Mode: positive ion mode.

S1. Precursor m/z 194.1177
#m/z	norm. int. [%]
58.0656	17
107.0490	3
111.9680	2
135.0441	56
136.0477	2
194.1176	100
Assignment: C11H16NO2+; most likely C11H16NO2 as [M]+. No structure assigned. (p = 0.88). RT = 2.0 min.
Ranked candidates for C11H16NO2 [M]+: 57% (4-carboxyphenyl)methyl-trimethylazanium, C[N+](C)(C)Cc1ccc(C(=O)O)cc1; 6% (3-carboxyphenyl)methyl-trimethylazanium, C[N+](C)(C)Cc1cccc(C(=O)O)c1; 37% something else
Annotated peaks: 194.1176 = C11H16NO2+ precursor; 135.0441 = C8H7O2+ loss of C3H9N; 107.0490 = C7H7O+ loss of C4H9NO; 58.0656 = C3H8N+ loss of C8H8O2

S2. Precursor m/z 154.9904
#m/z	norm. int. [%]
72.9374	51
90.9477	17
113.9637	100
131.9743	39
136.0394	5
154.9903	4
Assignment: Reads as inorganic or metal-containing ion. (p = 0.80). RT = 2.0 min

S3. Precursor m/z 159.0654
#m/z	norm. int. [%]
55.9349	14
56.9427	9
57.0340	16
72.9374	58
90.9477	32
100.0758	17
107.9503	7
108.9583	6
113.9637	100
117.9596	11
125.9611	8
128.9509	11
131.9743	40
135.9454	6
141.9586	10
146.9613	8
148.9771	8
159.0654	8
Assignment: Tentative composition C7H11O4+. The call may need more than this one scan. Some main peaks are unassigned, so the spectrum may be mixed. RT = 2.1 min

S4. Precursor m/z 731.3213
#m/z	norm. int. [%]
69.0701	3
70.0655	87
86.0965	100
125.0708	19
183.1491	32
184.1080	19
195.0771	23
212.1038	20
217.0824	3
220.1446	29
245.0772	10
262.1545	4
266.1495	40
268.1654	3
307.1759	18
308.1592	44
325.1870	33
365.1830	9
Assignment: Low-mass fragments fit 125.0708 C6H9N2O+, 86.0965 C5H12N+, 70.0655 C4H8N+. Possible markers: 86.0965 (leucine or isoleucine immonium), 70.0655 (proline immonium). RT = 2.1 min

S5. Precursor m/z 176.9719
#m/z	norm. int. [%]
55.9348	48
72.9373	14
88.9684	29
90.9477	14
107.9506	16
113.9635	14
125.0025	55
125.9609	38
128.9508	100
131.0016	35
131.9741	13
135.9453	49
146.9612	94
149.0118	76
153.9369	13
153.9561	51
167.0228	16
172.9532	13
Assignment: Reads as inorganic or metal-containing ion. (p = 0.80). RT = 2.1 min

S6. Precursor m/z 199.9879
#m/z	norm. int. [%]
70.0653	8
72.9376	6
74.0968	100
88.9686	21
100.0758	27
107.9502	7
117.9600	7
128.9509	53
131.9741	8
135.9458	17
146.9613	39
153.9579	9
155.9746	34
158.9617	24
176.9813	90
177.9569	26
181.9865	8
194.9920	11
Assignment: Reads as inorganic or metal-containing ion. (p = 0.80). RT = 2.1 min

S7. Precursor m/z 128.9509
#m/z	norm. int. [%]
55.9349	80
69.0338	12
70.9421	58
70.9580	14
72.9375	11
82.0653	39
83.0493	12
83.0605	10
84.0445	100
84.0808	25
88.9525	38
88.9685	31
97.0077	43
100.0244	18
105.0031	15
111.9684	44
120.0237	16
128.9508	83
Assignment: Reads as inorganic or metal-containing ion. (p = 0.80). RT = 2.3 min

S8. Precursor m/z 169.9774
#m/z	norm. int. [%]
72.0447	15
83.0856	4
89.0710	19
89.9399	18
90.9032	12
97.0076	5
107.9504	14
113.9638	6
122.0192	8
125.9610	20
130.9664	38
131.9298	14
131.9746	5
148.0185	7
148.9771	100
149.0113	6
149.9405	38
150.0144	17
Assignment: Reads as inorganic or metal-containing ion. (p = 0.80). RT = 2.3 min

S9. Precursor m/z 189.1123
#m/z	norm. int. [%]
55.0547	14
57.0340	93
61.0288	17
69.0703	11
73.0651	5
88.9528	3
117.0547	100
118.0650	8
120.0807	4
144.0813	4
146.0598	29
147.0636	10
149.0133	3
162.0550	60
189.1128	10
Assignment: C9H17O4+; most likely C9H16O4 as [M+H]+. No structure assigned. (p = 0.85). RT = 2.4 min.
Ranked candidates for C9H16O4 [M+H]+: 15% (2-ethyl-2-methyl-1,3-dioxolan-4-yl)methyl acetate, CCC1(C)OCC(COC(C)=O)O1; 3% (5,6-dimethyl-1,4-dioxan-2-yl)methyl acetate, CC(=O)OCC1COC(C)C(C)O1; 82% something else
Annotated peaks: 189.1128 = C9H17O4+ precursor; 117.0547 = C5H9O3+ loss of C4H8O; 73.0651 = C4H9O+ loss of C5H8O3; 69.0703 = C5H9+ loss of C4H8O4; 61.0288 = C2H5O2+ loss of C7H12O2; 57.0340 = C3H5O+ loss of C6H12O3; 55.0547 = C4H7+ loss of C5H10O4

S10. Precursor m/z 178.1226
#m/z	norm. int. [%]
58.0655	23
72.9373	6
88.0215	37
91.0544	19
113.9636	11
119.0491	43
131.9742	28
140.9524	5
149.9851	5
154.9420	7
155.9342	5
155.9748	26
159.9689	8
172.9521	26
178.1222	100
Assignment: Ion formula C11H16NO+; adduct and structure open. RT = 2.4 min

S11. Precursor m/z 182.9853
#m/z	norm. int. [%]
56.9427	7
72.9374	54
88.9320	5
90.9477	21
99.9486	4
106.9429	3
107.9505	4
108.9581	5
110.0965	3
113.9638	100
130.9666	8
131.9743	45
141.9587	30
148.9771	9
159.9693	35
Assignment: Reads as inorganic or metal-containing ion. (p = 0.80). RT = 2.4 min

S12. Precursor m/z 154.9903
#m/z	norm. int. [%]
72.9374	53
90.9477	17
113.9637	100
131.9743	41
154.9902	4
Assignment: Reads as inorganic or metal-containing ion. (p = 0.80). RT = 2.5 min

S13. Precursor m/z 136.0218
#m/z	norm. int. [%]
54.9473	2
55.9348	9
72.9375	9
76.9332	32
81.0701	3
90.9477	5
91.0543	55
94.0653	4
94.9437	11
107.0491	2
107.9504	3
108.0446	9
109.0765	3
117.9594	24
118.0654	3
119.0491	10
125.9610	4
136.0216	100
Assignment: Reads as inorganic or metal-containing ion. (p = 0.80). RT = 2.5 min

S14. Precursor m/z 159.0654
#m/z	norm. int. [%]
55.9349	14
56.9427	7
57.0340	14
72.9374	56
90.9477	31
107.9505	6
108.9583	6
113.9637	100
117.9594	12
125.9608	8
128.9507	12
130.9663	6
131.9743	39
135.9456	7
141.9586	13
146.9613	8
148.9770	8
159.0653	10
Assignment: Tentative composition C7H11O4+. The call may need more than this one scan. Some main peaks are unassigned, so the spectrum may be mixed. RT = 2.6 min

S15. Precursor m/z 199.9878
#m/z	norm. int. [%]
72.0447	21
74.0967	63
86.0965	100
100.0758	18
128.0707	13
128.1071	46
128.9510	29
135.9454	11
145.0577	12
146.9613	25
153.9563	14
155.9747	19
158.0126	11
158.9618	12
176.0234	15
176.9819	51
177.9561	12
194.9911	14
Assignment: Reads as inorganic or metal-containing ion. A better scan would help confirm this. (p = 0.78). RT = 2.8 min

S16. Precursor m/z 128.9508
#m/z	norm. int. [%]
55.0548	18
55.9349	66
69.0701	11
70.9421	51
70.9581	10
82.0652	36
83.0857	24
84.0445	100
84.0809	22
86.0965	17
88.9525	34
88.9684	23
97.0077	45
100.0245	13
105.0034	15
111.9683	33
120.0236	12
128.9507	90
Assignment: Reads as inorganic or metal-containing ion. (p = 0.80). RT = 2.8 min

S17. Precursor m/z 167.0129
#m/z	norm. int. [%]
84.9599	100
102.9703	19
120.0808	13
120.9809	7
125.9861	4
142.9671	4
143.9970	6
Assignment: Reads as calcium adduct ion (CaC5H7N2O2+). (p = 0.86). RT = 2.8 min

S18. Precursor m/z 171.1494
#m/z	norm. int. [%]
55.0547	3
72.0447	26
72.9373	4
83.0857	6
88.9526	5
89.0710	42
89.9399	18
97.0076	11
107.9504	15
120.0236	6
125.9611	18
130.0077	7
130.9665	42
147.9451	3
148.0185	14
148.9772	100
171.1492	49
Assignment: Tentative composition C9H19N2O+. Some main peaks are unassigned, so the spectrum may be mixed. RT = 2.8 min

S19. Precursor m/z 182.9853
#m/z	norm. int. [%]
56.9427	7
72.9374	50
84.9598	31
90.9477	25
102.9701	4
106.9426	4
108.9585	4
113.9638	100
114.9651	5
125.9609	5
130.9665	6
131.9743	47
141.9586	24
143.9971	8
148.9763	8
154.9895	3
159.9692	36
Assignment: Reads as inorganic or metal-containing ion. (p = 0.80). RT = 2.9 min

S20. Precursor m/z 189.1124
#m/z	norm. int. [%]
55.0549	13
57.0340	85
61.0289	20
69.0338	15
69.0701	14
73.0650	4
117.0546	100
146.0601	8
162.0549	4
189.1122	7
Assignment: C9H17O4+; most likely C9H16O4 as [M+H]+. No structure assigned. (p = 0.85). RT = 2.9 min.
Ranked candidates for C9H16O4 [M+H]+: 15% (2-ethyl-2-methyl-1,3-dioxolan-4-yl)methyl acetate, CCC1(C)OCC(COC(C)=O)O1; 3% (5,6-dimethyl-1,4-dioxan-2-yl)methyl acetate, CC(=O)OCC1COC(C)C(C)O1; 82% something else
Annotated peaks: 189.1122 = C9H17O4+ precursor; 117.0546 = C5H9O3+ loss of C4H8O; 69.0701 = C5H9+ loss of C4H8O4; 69.0338 = C4H5O+ loss of C5H12O3; 61.0289 = C2H5O2+ loss of C7H12O2; 57.0340 = C3H5O+ loss of C6H12O3; 55.0549 = C4H7+ loss of C5H10O4

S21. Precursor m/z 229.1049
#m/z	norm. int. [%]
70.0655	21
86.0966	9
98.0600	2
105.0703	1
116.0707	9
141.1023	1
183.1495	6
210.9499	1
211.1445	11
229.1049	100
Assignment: Low-mass fragments fit 105.0703 C8H9+, 98.0600 C5H8NO+, 86.0966 C5H12N+, 70.0655 C4H8N+. Possible markers: 86.0966 (leucine or isoleucine immonium), 70.0655 (proline immonium). RT = 2.9 min

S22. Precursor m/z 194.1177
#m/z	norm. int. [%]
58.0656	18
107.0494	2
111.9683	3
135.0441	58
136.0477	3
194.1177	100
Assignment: C11H16NO2+; most likely C11H16NO2 as [M]+. No structure assigned. (p = 0.88). RT = 3.0 min.
Ranked candidates for C11H16NO2 [M]+: 57% (4-carboxyphenyl)methyl-trimethylazanium, C[N+](C)(C)Cc1ccc(C(=O)O)cc1; 6% (3-carboxyphenyl)methyl-trimethylazanium, C[N+](C)(C)Cc1cccc(C(=O)O)c1; 37% something else
Annotated peaks: 194.1177 = C11H16NO2+ precursor; 135.0441 = C8H7O2+ loss of C3H9N; 58.0656 = C3H8N+ loss of C8H8O2

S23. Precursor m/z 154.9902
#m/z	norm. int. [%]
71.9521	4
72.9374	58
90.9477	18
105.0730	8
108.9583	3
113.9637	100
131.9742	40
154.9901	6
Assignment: Reads as inorganic or metal-containing ion. (p = 0.80). RT = 5.6 min

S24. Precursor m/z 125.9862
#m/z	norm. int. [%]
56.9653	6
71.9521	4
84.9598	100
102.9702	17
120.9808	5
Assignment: Reads as calcium adduct ion (CaC3H4NO2+). (p = 0.65). RT = 5.8 min

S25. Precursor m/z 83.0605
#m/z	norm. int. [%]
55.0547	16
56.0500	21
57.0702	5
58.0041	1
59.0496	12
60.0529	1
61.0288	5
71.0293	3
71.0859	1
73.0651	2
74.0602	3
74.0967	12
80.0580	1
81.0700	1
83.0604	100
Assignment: Tentative composition C4H7N2+. RT = 5.8 min

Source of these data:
Sample origin: Escherichia coli
Mass spectrometer: Q Exactive
Preparation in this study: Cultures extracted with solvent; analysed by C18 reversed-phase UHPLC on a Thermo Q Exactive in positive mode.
Method: C18 RP-UHPLC positive, Q Exactive
Dataset: cheese cultures - Jan 2018
Keywords: cheese, bacteria, fungi, untargeted
MassIVE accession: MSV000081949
